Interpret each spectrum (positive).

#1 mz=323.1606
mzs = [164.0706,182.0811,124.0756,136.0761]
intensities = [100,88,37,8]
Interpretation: Best ion formula, uncertain: C16H23N2O5+. Observed at 159 s.
Peak formulas, by exact mass: 124.0756 C7H10NO+ loss of C9H13NO4 | 136.0761 C8H10NO+ loss of C8H13NO4 | 164.0706 C9H10NO2+ loss of C7H13NO3 | 182.0811 C9H12NO3+ loss of C7H11NO2

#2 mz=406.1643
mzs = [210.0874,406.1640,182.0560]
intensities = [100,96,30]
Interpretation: Best ion formula, uncertain: C19H25ClN5O3+. Observed at 160 s.
Peak formulas, by exact mass: 182.0560 C7H8N3O3+ | 210.0874 C9H12N3O3+ loss of C10H13ClN2 | 406.1640 C19H25ClN5O3+ (precursor)

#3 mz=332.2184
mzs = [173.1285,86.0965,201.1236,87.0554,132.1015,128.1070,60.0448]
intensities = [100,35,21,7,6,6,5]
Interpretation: Tentatively Ser-Ile-Leu, CCC(C)C(NC(=O)C(N)CO)C(=O)NC(CC(C)C)C(=O)O or a related isomer (C15H29N3O5, [M+H]+). Likely class: Carboxylic acids and derivatives. Observed at 154 s.
Peak formulas, by exact mass: 60.0448 C2H6NO+ | 86.0965 C5H12N+ | 87.0554 C3H7N2O+ | 128.1070 C7H14NO+ | 132.1015 C6H14NO2+ | 173.1285 C8H17N2O2+ loss of C7H13NO3 | 201.1236 C9H17N2O3+ loss of C6H13NO2
Candidates for C15H29N3O5 [M+H]+, with the chance of each: Ser-Ile-Ile, CCC(C)C(NC(=O)C(NC(=O)C(N)CO)C(C)CC)C(=O)O: 16% | Ser-Ile-Leu, CCC(C)C(NC(=O)C(N)CO)C(=O)NC(CC(C)C)C(=O)O: 10% | Ser-Leu-Leu, CC(C)CC(NC(=O)C(CC(C)C)NC(=O)C(N)CO)C(=O)O: 4% | Ser-Leu-Ile, CCC(C)C(NC(=O)C(CC(C)C)NC(=O)C(N)CO)C(=O)O: 4% | not listed: 66%

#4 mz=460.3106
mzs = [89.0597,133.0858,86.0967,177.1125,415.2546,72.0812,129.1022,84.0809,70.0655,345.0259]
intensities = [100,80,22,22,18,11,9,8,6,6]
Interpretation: Best ion formula, uncertain: C20H46NO10+. Likely class: Organooxygen compounds. Observed at 148 s.
Peak formulas, by exact mass: 89.0597 C4H9O2+ | 133.0858 C6H13O3+ | 177.1125 C8H17O4+ | 415.2546 C18H39O10+ loss of C2H7N

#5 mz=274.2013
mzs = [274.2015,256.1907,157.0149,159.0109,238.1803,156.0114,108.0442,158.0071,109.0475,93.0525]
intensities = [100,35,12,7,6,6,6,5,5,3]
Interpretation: C14H28NO4+; most likely C14H27NO4 as [M+H]+. No structure assigned. Observed at 144 s.
Peak formulas, by exact mass: 108.0442 C6H6NO+ loss of C8H22O3 | 238.1803 C14H24NO2+ loss of 2 H2O | 256.1907 C14H26NO3+ loss of H2O | 274.2015 C14H28NO4+ (precursor)

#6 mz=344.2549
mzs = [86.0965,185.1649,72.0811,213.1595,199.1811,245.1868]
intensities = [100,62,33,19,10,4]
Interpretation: Tentatively Val-Leu-Ile, CCC(C)C(NC(=O)C(CC(C)C)NC(=O)C(N)C(C)C)C(=O)O or a related isomer (C17H33N3O4, [M+H]+). Observed at 156 s.
Peak formulas, by exact mass: 72.0811 C4H10N+ | 86.0965 C5H12N+ | 185.1649 C10H21N2O+ loss of C7H13NO3 | 199.1811 C11H23N2O+ loss of C6H11NO3 | 213.1595 C11H21N2O2+ loss of C6H13NO2 | 245.1868 C12H25N2O3+ loss of C5H9NO

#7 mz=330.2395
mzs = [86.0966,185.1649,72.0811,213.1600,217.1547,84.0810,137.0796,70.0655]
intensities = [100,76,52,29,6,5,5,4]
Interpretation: C16H32N3O4+; most likely C16H31N3O4 as [M+H]+. No structure assigned. Observed at 138 s.
Peak formulas, by exact mass: 70.0655 C4H8N+ | 72.0811 C4H10N+ | 84.0810 C5H10N+ | 86.0966 C5H12N+ | 185.1649 C10H21N2O+ loss of C6H11NO3 | 213.1600 C11H21N2O2+ loss of C5H11NO2 | 217.1547 C10H21N2O3+ loss of C6H11NO
Candidates for C16H31N3O4 [M+H]+, with the chance of each: Leu-Val-Val, CC(C)CC(N)C(=O)NC(C(=O)NC(C(=O)O)C(C)C)C(C)C: 11% | Ile-Val-Val, CCC(C)C(N)C(=O)NC(C(=O)NC(C(=O)O)C(C)C)C(C)C: 5% | Val-Ile-Val, CCC(C)C(NC(=O)C(N)C(C)C)C(=O)NC(C(=O)O)C(C)C: 5% | Val-Leu-Val, CC(C)CC(NC(=O)C(N)C(C)C)C(=O)NC(C(=O)O)C(C)C: 3% | not listed: 76%

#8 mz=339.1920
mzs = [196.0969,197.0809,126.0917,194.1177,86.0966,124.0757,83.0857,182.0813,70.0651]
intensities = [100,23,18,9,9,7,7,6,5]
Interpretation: Small ions: 126.0917 C7H12NO+, 124.0757 C7H10NO+, 86.0966 C5H12N+, 83.0857 C6H11+. Candidate ion formulas, none certain: C17H27N2O5+ (73% of fragment height). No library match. Observed at 157 s.

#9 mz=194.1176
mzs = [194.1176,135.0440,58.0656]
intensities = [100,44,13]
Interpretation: Tentatively (4-carboxyphenyl)methyl-trimethylazanium, C[N+](C)(C)Cc1ccc(C(=O)O)cc1 (C11H16NO2, [M]+). Observed at 142 s.
Peak formulas, by exact mass: 58.0656 C3H8N+ loss of C8H8O2 | 135.0440 C8H7O2+ loss of C3H9N | 194.1176 C11H16NO2+ (precursor)
Candidates for C11H16NO2 [M]+, with the chance of each: (4-carboxyphenyl)methyl-trimethylazanium, C[N+](C)(C)Cc1ccc(C(=O)O)cc1: 57% | (3-carboxyphenyl)methyl-trimethylazanium, C[N+](C)(C)Cc1cccc(C(=O)O)c1: 6% | not listed: 37%

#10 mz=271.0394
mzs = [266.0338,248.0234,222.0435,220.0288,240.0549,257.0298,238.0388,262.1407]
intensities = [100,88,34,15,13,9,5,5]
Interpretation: Likely metal adduct ion. Observed at 136 s.

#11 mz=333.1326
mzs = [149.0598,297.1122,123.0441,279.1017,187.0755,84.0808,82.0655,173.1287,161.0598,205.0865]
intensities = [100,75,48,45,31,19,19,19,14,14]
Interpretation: Losses from the precursor: 2 H2O to 297.1122, 3 H2O to 279.1017, C6H10O4 to 187.0755. Small ions: 173.1287 C8H17N2O2+, 123.0441 C7H7O2+, 84.0808 C5H10N+, 82.0655 C5H8N+. Often a marker: 84.0808 (lysine or pipecolate immonium); isomers are possible. No confident formula. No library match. Observed at 151 s.

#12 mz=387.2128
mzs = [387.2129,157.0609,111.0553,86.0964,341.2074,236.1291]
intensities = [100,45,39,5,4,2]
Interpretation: Best ion formula, uncertain: C18H31N2O7+. Observed at 136 s.
Peak formulas, by exact mass: 86.0964 C5H12N+ | 111.0553 C5H7N2O+ | 157.0609 C6H9N2O3+ | 236.1291 C13H18NO3+ loss of C5H13NO4 | 341.2074 C17H29N2O5+ loss of CH2O2 | 387.2129 C18H31N2O7+ (precursor)

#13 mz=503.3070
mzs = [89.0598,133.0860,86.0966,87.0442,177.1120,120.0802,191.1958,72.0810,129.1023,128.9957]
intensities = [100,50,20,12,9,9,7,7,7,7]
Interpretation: Small ions: 133.0860 C6H13O3+, 129.1023 C6H13N2O+, 89.0598 C4H9O2+, 87.0442 C4H7O2+, 86.0966 C5H12N+, 72.0810 C4H10N+. Often a marker: 133.0860 (polyethylene glycol unit), 89.0598 (polyethylene glycol unit), 86.0966 (leucine or isoleucine immonium); isomers are possible. Candidate ion formulas, none certain: C23H43N4O8+ (76% of fragment height). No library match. Observed at 160 s.

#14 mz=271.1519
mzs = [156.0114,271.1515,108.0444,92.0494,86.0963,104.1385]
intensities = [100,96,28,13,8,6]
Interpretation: Small ions: 108.0444 C6H6NO+, 92.0494 C6H6N+, 86.0963 C5H12N+. No confident formula. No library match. Observed at 157 s.

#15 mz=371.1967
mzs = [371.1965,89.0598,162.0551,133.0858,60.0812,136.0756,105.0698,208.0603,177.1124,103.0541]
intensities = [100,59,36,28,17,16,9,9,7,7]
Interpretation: Small ions: 136.0756 C8H10NO+, 133.0858 C6H13O3+, 105.0698 C8H9+, 103.0541 C8H7+, 89.0598 C4H9O2+, 60.0812 C3H10N+. Often a marker: 136.0756 (tyrosine immonium), 133.0858 (polyethylene glycol unit), 89.0598 (polyethylene glycol unit); isomers are possible. No confident formula. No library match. Observed at 142 s.

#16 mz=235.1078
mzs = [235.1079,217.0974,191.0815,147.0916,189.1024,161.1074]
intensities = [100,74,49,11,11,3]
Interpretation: Tentatively 4-(2-hydroxyethyl)-6,7-dimethyl-1H-quinoxaline-2,3-dione, Cc1cc2[nH]c(=O)c(=O)n(CCO)c2cc1C (C12H14N2O3, [M+H]+). Observed at 160 s.
Peak formulas, by exact mass: 147.0916 C9H11N2+ loss of C3H4O3 | 161.1074 C10H13N2+ loss of C2H2O3 | 189.1024 C11H13N2O+ loss of CH2O2 | 191.0815 C10H11N2O2+ loss of C2H4O | 217.0974 C12H13N2O2+ loss of H2O | 235.1079 C12H15N2O3+ (precursor)
Candidates for C12H14N2O3 [M+H]+, with the chance of each: 4-(2-hydroxyethyl)-6,7-dimethyl-1H-quinoxaline-2,3-dione, Cc1cc2[nH]c(=O)c(=O)n(CCO)c2cc1C: 56% | not listed: 44%

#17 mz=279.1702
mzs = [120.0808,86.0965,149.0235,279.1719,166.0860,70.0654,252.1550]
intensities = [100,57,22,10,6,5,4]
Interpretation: Tentatively H-Ile-Phe, CCC(C)C(N)C(=O)NC(Cc1ccccc1)C(=O)O or a related isomer (C15H22N2O3, [M+H]+). Observed at 154 s.
Peak formulas, by exact mass: 70.0654 C4H8N+ | 86.0965 C5H12N+ loss of C10H11NO3 | 120.0808 C8H10N+ loss of C7H13NO3 | 149.0235 C8H5O3+ loss of C7H18N2 | 166.0860 C9H12NO2+ loss of C6H11NO | 279.1719 C15H23N2O3+ (precursor)
Candidates for C15H22N2O3 [M+H]+, with the chance of each: H-Leu-Phe-OH, CC(C)CC(N)C(=O)NC(Cc1ccccc1)C(=O)O: 12% | H-Phe-Leu-OH, CC(C)CC(NC(=O)C(N)Cc1ccccc1)C(=O)O: 6% | H-Ile-Phe, CCC(C)C(N)C(=O)NC(Cc1ccccc1)C(=O)O: 5% | Phenylalanylisoleucine, CCC(C)C(NC(=O)C(N)Cc1ccccc1)C(=O)O: 3% | not listed: 74%

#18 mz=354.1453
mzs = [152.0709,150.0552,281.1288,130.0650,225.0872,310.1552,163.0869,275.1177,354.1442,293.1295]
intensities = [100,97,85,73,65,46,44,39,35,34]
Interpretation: C19H20N3O4+; most likely C19H19N3O4 as [M+H]+. No structure assigned. Observed at 143 s.
Peak formulas, by exact mass: 130.0650 C9H8N+ | 150.0552 C8H8NO2+ | 152.0709 C8H10NO2+ | 163.0869 C9H11N2O+ loss of C10H9NO3 | 225.0872 C10H13N2O4+ loss of C9H7N | 275.1177 C18H15N2O+ loss of CH5NO3 | 281.1288 C17H17N2O2+ loss of C2H3NO2 | 293.1295 C18H17N2O2+ loss of CH3NO2 | 310.1552 C18H20N3O2+ loss of CO2 | 354.1442 C19H20N3O4+ (precursor)
Candidates for C19H19N3O4 [M+H]+, with the chance of each: Cc1ncc(CO)c(C2NC(C(=O)O)Cc3c2[nH]c2ccccc32)c1O: 46% | Cc1ncc(CO)c(C=NC(Cc2c[nH]c3ccccc23)C(=O)O)c1O: 9% | O=C(O)C1=CC(=CC=NC(Cc2c[nH]c3ccccc23)C(=O)O)CCN1: 3% | not listed: 42%

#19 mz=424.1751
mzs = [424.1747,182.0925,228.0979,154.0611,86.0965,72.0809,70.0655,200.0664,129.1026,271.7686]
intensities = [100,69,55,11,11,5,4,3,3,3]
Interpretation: Best ion formula, uncertain: C19H27ClN5O4+. Another ion of the same compound would help confirm this. Observed at 159 s.
Peak formulas, by exact mass: 70.0655 C4H8N+ | 72.0809 C4H10N+ | 86.0965 C5H12N+ | 129.1026 C6H13N2O+ | 154.0611 C6H8N3O2+ | 182.0925 C8H12N3O2+ | 200.0664 C7H10N3O4+ | 228.0979 C9H14N3O4+ loss of C10H13ClN2 | 424.1747 C19H27ClN5O4+ (precursor)

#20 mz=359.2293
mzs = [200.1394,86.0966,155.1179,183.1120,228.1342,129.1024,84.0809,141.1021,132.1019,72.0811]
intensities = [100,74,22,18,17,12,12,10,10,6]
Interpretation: Tentatively Asn-Leu-Ile, CCC(C)C(NC(=O)C(CC(C)C)NC(=O)C(N)CC(N)=O)C(=O)O or a related isomer (C16H30N4O5, [M+H]+). Observed at 142 s.
Peak formulas, by exact mass: 72.0811 C4H10N+ | 84.0809 C5H10N+ | 86.0966 C5H12N+ | 129.1024 C6H13N2O+ | 132.1019 C6H14NO2+ | 141.1021 C7H13N2O+ | 155.1179 C8H15N2O+ | 183.1120 C9H15N2O2+ loss of C7H16N2O3 | 200.1394 C9H18N3O2+ loss of C7H13NO3 | 228.1342 C10H18N3O3+ loss of C6H13NO2

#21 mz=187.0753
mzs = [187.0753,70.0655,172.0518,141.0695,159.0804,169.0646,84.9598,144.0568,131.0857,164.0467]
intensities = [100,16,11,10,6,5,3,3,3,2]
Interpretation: Losses from the precursor: H2O to 169.0646, CO to 159.0804, CH2O2 to 141.0695. Small ions: 141.0695 C11H9+, 131.0857 C10H11+, 70.0655 C4H8N+. Often a marker: 70.0655 (proline immonium); isomers are possible. No confident formula. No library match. Observed at 163 s.

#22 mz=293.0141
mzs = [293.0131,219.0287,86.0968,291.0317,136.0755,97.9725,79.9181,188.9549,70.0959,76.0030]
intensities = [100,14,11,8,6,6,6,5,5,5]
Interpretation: Ion formula C9H10N4NaO2S2+; adduct and structure open. Another ion of the same compound would help confirm this. Observed at 140 s.

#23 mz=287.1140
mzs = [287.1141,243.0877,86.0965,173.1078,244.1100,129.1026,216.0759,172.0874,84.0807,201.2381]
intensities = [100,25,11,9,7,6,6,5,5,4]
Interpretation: [M+H]+ of C14H14N4O3, probably 10-(2-hydroxyethyl)-7,8-dimethylbenzo[g]pteridine-2,4-dione, Cc1cc2nc3c(=O)[nH]c(=O)nc-3n(CCO)c2cc1C. Observed at 152 s.
Peak formulas, by exact mass: 84.0807 C5H10N+ | 172.0874 C10H10N3+ loss of C4H5NO3 | 173.1078 C11H13N2+ loss of C3H2N2O3 | 243.0877 C12H11N4O2+ loss of C2H4O | 287.1141 C14H15N4O3+ (precursor)
Candidates for C14H14N4O3 [M+H]+, with the chance of each: 10-(2-hydroxyethyl)-7,8-dimethylbenzo[g]pteridine-2,4-dione, Cc1cc2nc3c(=O)[nH]c(=O)nc-3n(CCO)c2cc1C: 73% | not listed: 27%

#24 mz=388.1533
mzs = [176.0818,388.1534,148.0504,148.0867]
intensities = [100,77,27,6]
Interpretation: Tentatively 4'-hydroxytrazodone, O=c1n(CCCN2CCN(c3ccc(O)c(Cl)c3)CC2)nc2ccccn12 (C19H22ClN5O2, [M+H]+). Likely class: Diazinanes. Observed at 152 s.
Peak formulas, by exact mass: 148.0504 C7H6N3O+ | 148.0867 C8H10N3+ | 176.0818 C9H10N3O+ | 388.1534 C19H23ClN5O2+ (precursor)
Candidates for C19H22ClN5O2 [M+H]+, with the chance of each: 4'-hydroxytrazodone, O=c1n(CCCN2CCN(c3ccc(O)c(Cl)c3)CC2)nc2ccccn12: 63% | O=c1n(CCC[N+]2([O-])CCN(c3cccc(Cl)c3)CC2)nc2ccccn12: 4% | not listed: 33%

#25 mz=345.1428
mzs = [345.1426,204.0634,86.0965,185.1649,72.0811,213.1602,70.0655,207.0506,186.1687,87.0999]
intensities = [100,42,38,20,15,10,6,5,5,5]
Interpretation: Small ions: 86.0965 C5H12N+, 72.0811 C4H10N+, 70.0655 C4H8N+. Often a marker: 86.0965 (leucine or isoleucine immonium); isomers are possible. No confident formula. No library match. Observed at 158 s.

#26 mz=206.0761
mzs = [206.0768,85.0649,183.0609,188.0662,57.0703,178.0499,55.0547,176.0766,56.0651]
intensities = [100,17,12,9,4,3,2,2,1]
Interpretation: Losses from the precursor: H2O to 188.0662. No confident formula. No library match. Observed at 147 s.

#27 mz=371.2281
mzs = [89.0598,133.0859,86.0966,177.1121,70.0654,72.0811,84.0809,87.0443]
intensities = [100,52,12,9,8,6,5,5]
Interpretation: Small ions: 133.0859 C6H13O3+, 89.0598 C4H9O2+, 86.0966 C5H12N+, 84.0809 C5H10N+, 72.0811 C4H10N+, 70.0654 C4H8N+. Often a marker: 133.0859 (polyethylene glycol unit), 89.0598 (polyethylene glycol unit); isomers are possible. Candidate ion formulas, none certain: C17H31N4O5+ (100% of fragment height). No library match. Observed at 140 s.

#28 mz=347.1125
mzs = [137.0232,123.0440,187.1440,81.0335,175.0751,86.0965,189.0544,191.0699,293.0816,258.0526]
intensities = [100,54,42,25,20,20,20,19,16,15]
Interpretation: Losses from the precursor: 3 H2O to 293.0816. Small ions: 123.0440 C7H7O2+, 86.0965 C5H12N+, 81.0335 C5H5O+. Often a marker: 86.0965 (leucine or isoleucine immonium); isomers are possible. No confident formula. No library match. Observed at 146 s.

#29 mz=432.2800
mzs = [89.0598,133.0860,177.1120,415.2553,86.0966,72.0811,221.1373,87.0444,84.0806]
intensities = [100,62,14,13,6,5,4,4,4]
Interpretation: [M+NH4]+ of C18H38O10, probably Nonaethylene glycol, OCCOCCOCCOCCOCCOCCOCCOCCOCCO. Observed at 149 s.
Peak formulas, by exact mass: 87.0444 C4H7O2+ | 89.0598 C4H9O2+ | 133.0860 C6H13O3+ | 177.1120 C8H17O4+ | 415.2553 C18H39O10+ loss of NH3
Candidates for C18H38O10 [M+NH4]+, with the chance of each: Nonaethylene glycol, OCCOCCOCCOCCOCCOCCOCCOCCOCCO: 86% | not listed: 14%

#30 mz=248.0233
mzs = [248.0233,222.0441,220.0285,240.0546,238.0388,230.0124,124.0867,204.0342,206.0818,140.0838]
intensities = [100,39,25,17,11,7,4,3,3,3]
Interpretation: Likely calcium adduct ion: CaC10H10NO4+. Observed at 135 s.

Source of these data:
Source: Homo sapiens
Mass spectrometer: Q Exactive
Sample: clinical group: rheumatoid arthritis; treatment: Rox diet; time: 14 days after diet start; material: feces
Title: Pilot Data - Human Rheumatoid arthritis
